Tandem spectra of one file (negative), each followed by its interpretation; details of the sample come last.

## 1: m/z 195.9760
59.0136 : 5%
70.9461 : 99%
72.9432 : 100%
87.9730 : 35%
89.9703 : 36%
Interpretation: Reads as inorganic or metal-containing ion. tR 407 s. Collision energy 40.

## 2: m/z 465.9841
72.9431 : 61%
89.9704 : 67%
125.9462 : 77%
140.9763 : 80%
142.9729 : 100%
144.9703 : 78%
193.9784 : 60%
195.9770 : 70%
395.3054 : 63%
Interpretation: Reads as inorganic or metal-containing ion. tR 410 s. Collision energy 40.

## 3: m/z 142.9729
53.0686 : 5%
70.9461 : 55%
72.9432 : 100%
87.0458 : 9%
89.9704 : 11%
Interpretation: Reads as inorganic or metal-containing ion. tR 414 s. Collision energy 40.

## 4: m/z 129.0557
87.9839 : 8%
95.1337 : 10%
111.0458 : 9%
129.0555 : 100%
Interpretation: The ion is C6H9O3-. tR 415 s. Collision energy 40.

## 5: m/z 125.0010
52.9830 : 14%
63.8966 : 12%
89.0249 : 100% = C3H5O3- (HCl lost)
113.9396 : 14%
Interpretation: The ion is C3H6ClO3-. tR 415 s. Collision energy 40.
Chance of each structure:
- 0.30 Dihydroxyacetone, O=C(CO)CO as [M+Cl]-
- 0.08 3-chloropropane-1,1,2-triol, OC(O)C(O)CCl as [M-H]-
- 0.07 Lactic acid, CC(O)C(=O)O as [M+Cl]-
- 0.05 1-chloro-2-hydroperoxypropan-2-ol, CC(O)(CCl)OO as [M-H]-
- 0.50 something else

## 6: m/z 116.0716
74.0248 : 3% = C2H4NO2- (C3H6 lost)
98.9096 : 1%
116.0717 : 100% = C5H10NO2- (precursor)
Interpretation: The ion is C5H10NO2-. A better scan would help confirm this. tR 417 s. Collision energy 40.

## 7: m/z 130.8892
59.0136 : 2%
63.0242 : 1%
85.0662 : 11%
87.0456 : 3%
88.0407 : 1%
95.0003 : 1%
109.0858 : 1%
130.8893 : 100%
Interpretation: No confident formula. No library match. tR 420 s. Collision energy 40.

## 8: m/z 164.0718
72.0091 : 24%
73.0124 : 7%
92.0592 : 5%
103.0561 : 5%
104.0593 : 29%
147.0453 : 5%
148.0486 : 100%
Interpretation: The ion is C9H10NO2-. Much of the strong signal is not assigned to this ion. tR 434 s. Collision energy 40.

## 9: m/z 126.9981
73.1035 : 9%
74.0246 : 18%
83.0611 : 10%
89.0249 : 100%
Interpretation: Best ion formula, uncertain: C3H6ClO3-. The selected precursor is its M+2 isotope peak. tR 437 s. Collision energy 40.

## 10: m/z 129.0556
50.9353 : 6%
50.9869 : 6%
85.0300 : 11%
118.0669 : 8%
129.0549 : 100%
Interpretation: The ion is C6H9O3-. tR 438 s. Collision energy 40.

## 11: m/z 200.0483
70.0483 : 55%
147.0455 : 67%
164.0722 : 100% = C9H10NO2- (HCl lost)
Interpretation: Likely Phenylalanine, NC(Cc1ccccc1)C(=O)O (C9H11NO2, [M+Cl]-). Class: Carboxylic acids and derivatives. This ion alone may not settle the call. tR 445 s. Collision energy 40.

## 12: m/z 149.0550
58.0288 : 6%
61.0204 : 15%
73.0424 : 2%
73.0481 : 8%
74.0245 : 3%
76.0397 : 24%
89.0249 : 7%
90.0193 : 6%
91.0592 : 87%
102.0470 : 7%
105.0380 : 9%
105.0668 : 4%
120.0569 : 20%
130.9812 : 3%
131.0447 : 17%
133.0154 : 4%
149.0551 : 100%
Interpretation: Precursor loses H2O to 131.0447. No confident formula. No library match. tR 448 s. Collision energy 40.

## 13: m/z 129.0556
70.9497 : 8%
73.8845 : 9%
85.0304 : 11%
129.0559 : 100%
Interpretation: The ion is C6H9O3-. The spectrum may be mixed. tR 450 s. Collision energy 40.

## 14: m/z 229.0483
57.9494 : 13%
59.0137 : 45% = C2H3O2-
59.9804 : 12%
73.0295 : 25% = C3H5O2-
85.0298 : 100% = C4H5O2-
89.0250 : 39% = C3H5O3-
103.0407 : 21% = C4H7O3-
106.9524 : 13%
119.8891 : 16%
175.0623 : 15%
189.9724 : 17%
210.7685 : 18%
211.1339 : 32%
Interpretation: C7H14ClO6-; most likely C7H14O6 as [M+Cl]-. No structure assigned. This ion alone may not settle the call. tR 454 s. Collision energy 40.

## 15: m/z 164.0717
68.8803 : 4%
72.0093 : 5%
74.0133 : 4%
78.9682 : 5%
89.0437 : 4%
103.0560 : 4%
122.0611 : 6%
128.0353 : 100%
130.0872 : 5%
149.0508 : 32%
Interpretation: C9H10NO2-; most likely C9H11NO2 as [M-H]-. No structure assigned. Much of the strong signal is not assigned to this ion. tR 455 s. Collision energy 40.

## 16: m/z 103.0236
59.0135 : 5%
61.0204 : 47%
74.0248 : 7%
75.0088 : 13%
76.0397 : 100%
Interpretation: No confident formula. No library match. tR 458 s. Collision energy 40.

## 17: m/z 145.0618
58.0296 : 11% = C2H4NO- (C3H5NO2 lost)
70.0297 : 3%
72.9431 : 4%
74.0248 : 38% = C2H4NO2- (C3H5NO lost)
83.0505 : 12%
84.0458 : 21% = C4H6NO- (CH3NO2 lost)
85.0410 : 2%
87.0091 : 3%
99.0820 : 2%
101.0622 : 18%
101.0726 : 100% = C4H9N2O- (CO2 lost)
109.0404 : 2%
127.0406 : 3%
127.0509 : 7% = C5H7N2O2- (H2O lost)
145.0613 : 97% = C5H9N2O3- (precursor)
Interpretation: Likely Ala-gly, CC(N)C(=O)NCC(=O)O or a close isomer (C5H10N2O3, [M-H]-). Class: Carboxylic acids and derivatives. tR 458 s. Collision energy 40.
Chance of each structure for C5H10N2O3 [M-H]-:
- 0.75 Ala-gly, CC(N)C(=O)NCC(=O)O
- 0.25 something else

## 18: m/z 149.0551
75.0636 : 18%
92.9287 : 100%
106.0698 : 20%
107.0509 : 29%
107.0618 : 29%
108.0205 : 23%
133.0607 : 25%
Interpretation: No confident formula. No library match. tR 463 s. Collision energy 40.

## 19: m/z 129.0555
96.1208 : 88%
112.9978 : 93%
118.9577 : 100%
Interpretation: The ion is C6H9O3-. The spectrum may be mixed. tR 466 s. Collision energy 40.

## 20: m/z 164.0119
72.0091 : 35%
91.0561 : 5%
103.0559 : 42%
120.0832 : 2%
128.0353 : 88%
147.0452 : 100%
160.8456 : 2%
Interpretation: Precursor loses HCl to 128.0353. Fragments with one fitting formula: 128.0353 C5H6NO3-, 72.0091 C2H2NO2-. No confident formula. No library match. tR 467 s. Collision energy 40.

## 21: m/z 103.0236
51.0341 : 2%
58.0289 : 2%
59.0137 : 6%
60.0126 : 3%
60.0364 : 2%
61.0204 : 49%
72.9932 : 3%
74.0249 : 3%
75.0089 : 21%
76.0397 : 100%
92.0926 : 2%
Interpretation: No confident formula. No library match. tR 469 s. Collision energy 40.

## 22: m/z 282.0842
108.0205 : 3%
133.0157 : 11%
150.0422 : 100% = C5H4N5O-
282.0854 : 3% = C10H12N5O5- (precursor)
Interpretation: [M-H]- of C10H13N5O5; best candidate, uncertain: Guanosine, Nc1nc2c(ncn2C2OC(CO)C(O)C2O)c(=O)[nH]1. Class: Purine nucleosides. tR 472 s. Collision energy 40.
Chance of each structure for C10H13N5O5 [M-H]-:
- 0.65 Guanosine, Nc1nc2c(ncn2C2OC(CO)C(O)C2O)c(=O)[nH]1
- 0.06 Crotonoside, Nc1nc(O)nc2c1ncn2C1OC(CO)C(O)C1O
- 0.29 something else

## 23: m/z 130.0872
66.0593 : 1%
68.0925 : 1%
82.0670 : 1% = C5H8N- (CH4O2 lost)
86.0262 : 1%
88.0409 : 15% = C3H6NO2- (C3H6 lost)
130.0874 : 100% = C6H12NO2- (precursor)
Interpretation: The ion is C6H12NO2-. A better scan would help confirm this. tR 474 s. Collision energy 40.

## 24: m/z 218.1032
71.0139 : 15% = C3H3O2-
71.0503 : 13% = C4H7O- (*C(C)(C)CO)
72.0173 : 7%
72.0536 : 9%
88.0409 : 100% = C3H6NO2-
89.0442 : 52%
99.0460 : 2%
130.0589 : 2%
146.0824 : 40% = C6H12NO3- (*NC(=O)C(O)C(C)(C)CO)
147.0861 : 68%
157.0775 : 12%
Interpretation: Likely pantothenic acid, CC(C)(CO)C(O)C(=O)NCCC(=O)O (C9H17NO5, [M-H]-). Class: Organooxygen compounds. tR 476 s. Collision energy 40.
Chance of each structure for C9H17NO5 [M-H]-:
- 0.72 pantothenic acid, CC(C)(CO)C(O)C(=O)NCCC(=O)O
- 0.06 CC(C)(CO)C(O)C(=O)OCCC(N)=O
- 0.03 3-[(2,5-dihydroxy-4-methylpentanoyl)amino]propanoic acid, CC(CO)CC(O)C(=O)NCCC(=O)O
- 0.19 something else

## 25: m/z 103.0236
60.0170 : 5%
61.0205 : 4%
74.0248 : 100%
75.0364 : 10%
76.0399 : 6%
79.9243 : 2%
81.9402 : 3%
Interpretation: No confident formula. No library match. tR 479 s. Collision energy 40.

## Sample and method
Sample origin: Mus musculus
MS platform: Thermo Q Exactive Orbitrap
Treatment: none (no isotopic labeling)
Extract: 80% methanol
Strain: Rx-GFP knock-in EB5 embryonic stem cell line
Genotype: wild type
Material: embryonic stem cell derived eye organoids
Sample metadata: chromatography: HILIC; XBridge BEH Amide (100 x 3.0mm, 3.5um)
Dataset: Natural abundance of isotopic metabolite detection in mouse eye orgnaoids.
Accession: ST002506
